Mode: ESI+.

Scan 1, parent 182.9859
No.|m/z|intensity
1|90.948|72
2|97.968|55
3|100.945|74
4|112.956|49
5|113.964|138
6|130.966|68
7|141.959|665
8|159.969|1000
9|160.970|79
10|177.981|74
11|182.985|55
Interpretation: Likely inorganic or metal-containing ion. Elutes at 14.9 min.

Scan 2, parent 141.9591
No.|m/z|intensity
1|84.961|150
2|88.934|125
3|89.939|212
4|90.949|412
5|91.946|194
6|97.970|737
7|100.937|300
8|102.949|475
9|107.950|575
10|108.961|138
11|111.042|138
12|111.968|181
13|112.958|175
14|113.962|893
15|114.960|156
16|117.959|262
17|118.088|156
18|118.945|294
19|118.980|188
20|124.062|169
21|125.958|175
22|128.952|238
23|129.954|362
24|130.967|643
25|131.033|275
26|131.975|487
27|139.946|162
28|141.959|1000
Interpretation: Likely inorganic or metal-containing ion. A better scan would help confirm this. Elutes at 14.7 min.

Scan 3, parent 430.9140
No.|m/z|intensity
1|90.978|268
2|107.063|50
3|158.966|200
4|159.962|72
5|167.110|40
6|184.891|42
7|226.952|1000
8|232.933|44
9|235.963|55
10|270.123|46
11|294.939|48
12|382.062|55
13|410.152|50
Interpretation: Likely inorganic or metal-containing ion. Elutes at 14.6 min.

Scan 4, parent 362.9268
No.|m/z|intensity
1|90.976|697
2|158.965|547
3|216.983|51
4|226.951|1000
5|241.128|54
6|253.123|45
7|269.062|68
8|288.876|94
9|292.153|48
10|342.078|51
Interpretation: Likely inorganic or metal-containing ion. Elutes at 14.6 min.

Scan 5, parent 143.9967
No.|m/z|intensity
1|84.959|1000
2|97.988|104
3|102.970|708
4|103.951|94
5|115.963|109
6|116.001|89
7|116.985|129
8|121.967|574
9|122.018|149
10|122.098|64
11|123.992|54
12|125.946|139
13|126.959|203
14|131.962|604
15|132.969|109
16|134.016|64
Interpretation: Likely inorganic or metal-containing ion. Elutes at 14.8 min.

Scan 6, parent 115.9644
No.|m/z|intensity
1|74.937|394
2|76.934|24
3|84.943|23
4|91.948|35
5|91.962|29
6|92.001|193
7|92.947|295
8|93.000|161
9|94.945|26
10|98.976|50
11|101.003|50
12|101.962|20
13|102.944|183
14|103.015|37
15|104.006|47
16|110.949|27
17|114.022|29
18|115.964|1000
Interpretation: Reads as nickel adduct ion (NiC2H4NO+). Elutes at 14.7 min.

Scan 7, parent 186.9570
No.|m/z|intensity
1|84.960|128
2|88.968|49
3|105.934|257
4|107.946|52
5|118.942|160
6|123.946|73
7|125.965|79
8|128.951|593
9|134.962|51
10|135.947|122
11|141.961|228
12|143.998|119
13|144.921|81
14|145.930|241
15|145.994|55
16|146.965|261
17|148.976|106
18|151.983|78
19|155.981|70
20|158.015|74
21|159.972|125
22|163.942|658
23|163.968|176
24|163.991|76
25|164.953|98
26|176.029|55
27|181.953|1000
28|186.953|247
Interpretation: Likely inorganic or metal-containing ion. Elutes at 14.8 min.

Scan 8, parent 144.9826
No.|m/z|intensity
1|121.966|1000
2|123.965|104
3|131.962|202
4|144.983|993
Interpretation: Likely inorganic or metal-containing ion. A better scan would help confirm this. Elutes at 14.6 min.

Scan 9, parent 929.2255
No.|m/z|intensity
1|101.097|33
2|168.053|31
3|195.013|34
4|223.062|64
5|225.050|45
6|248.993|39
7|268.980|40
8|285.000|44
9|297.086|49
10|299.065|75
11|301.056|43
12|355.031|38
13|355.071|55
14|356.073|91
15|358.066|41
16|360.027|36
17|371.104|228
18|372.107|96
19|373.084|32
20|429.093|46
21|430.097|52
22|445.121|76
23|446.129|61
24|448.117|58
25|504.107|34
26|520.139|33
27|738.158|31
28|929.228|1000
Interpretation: Likely siloxane background ion. A better scan would help confirm this. Elutes at 14.1 min.

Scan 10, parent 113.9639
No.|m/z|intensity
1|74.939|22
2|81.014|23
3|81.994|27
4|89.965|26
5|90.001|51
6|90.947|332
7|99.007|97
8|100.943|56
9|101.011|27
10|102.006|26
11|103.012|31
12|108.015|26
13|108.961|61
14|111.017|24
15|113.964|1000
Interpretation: Likely inorganic or metal-containing ion. Elutes at 14.7 min.

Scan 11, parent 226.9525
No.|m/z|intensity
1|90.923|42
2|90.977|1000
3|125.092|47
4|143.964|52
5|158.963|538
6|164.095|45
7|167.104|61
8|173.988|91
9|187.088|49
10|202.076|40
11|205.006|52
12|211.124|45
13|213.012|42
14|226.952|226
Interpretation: Reads as salt cluster ion (C3HO4F3Na3+). Elutes at 14.5 min.

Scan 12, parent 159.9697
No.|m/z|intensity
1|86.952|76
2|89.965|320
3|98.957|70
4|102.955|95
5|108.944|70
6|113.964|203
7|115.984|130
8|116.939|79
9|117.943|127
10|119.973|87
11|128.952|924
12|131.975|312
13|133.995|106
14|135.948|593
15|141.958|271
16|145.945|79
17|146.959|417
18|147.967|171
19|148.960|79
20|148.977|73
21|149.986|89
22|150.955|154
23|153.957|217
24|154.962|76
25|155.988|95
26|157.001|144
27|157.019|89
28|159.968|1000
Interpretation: Likely inorganic or metal-containing ion. A better scan would help confirm this. Elutes at 14.9 min.

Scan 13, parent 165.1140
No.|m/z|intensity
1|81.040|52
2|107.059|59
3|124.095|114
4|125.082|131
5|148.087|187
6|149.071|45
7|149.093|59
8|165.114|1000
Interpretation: Best ion formula, uncertain: C8H13N4+. Elutes at 14.6 min.
Peak formulas, by exact mass: m/z 125.082 C5H9N4+ loss of C3H4 | m/z 148.087 C8H10N3+ loss of NH3 | m/z 165.114 C8H13N4+ (precursor)

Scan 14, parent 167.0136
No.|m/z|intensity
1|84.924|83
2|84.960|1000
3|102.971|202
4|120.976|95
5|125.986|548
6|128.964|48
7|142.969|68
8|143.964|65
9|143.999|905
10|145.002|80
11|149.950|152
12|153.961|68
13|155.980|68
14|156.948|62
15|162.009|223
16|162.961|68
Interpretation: Reads as manganese adduct ion (MnC6H10NO+). Elutes at 14.7 min.

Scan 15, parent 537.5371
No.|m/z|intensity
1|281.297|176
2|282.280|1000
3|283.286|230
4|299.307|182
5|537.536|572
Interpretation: Tentatively N-[2-(hexadecanoylamino)ethyl]hexadecanamide, CCCCCCCCCCCCCCCC(=O)NCCNC(=O)CCCCCCCCCCCCCCC or a related isomer (C34H68N2O2, [M+H]+). Elutes at 14.2 min.
Peak formulas, by exact mass: m/z 282.280 C18H36NO+ | m/z 299.307 C18H39N2O+ | m/z 537.536 C34H69N2O2+ (precursor)
Structure candidates for C34H68N2O2 [M+H]+, most likely first: N-[2-(hexadecanoylamino)ethyl]hexadecanamide, CCCCCCCCCCCCCCCC(=O)NCCNC(=O)CCCCCCCCCCCCCCC (0.67) | not listed (0.33)

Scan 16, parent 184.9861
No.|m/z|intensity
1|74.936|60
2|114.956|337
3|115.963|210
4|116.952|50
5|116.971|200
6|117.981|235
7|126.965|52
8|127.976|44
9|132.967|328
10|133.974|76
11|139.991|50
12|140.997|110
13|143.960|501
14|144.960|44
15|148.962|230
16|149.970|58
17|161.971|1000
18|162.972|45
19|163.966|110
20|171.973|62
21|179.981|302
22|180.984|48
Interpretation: Likely inorganic or metal-containing ion. Elutes at 14.6 min.

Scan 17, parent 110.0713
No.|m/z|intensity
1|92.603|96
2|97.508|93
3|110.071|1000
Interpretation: Best ion formula, uncertain: C5H8N3+. A better scan would help confirm this. Elutes at 14.6 min.

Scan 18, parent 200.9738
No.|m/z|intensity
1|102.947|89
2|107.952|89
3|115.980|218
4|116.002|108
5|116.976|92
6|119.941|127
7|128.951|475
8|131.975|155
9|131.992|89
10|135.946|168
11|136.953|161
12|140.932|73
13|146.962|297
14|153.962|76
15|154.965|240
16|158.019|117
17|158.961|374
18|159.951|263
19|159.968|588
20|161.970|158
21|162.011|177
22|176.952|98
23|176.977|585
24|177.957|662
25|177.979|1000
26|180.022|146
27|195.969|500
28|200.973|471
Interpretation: Likely inorganic or metal-containing ion. Elutes at 14.8 min.

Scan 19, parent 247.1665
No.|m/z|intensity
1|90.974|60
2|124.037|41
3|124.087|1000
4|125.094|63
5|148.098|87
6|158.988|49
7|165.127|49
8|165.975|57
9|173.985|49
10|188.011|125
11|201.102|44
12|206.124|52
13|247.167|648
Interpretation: The ion is C12H19N6+. A better scan would help confirm this. Elutes at 14.6 min.
Peak formulas, by exact mass: m/z 124.087 C6H10N3+ loss of C6H9N3 | m/z 247.167 C12H19N6+ (precursor)

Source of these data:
Species: Citrus medica
MS platform: maXis 4G
Material: leaf
Extract: ethanol
Strain: Citron
Study: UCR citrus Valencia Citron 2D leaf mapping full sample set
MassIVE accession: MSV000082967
